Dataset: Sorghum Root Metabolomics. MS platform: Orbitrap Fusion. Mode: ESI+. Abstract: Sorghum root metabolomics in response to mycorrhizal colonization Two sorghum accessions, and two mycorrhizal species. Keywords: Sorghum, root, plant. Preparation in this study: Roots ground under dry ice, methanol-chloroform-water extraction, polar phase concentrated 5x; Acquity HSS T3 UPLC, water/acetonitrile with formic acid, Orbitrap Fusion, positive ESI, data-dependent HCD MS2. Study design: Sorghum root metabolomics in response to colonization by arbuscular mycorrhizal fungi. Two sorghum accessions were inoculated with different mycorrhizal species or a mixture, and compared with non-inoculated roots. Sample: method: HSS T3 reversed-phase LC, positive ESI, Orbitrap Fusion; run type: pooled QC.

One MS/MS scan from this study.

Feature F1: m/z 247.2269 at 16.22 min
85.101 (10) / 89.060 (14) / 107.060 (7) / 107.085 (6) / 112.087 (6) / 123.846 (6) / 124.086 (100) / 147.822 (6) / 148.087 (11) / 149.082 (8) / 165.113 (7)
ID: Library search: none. Formula: undetermined. By mass alone: 89.060 C4H9O2+, 85.101 C6H13+.
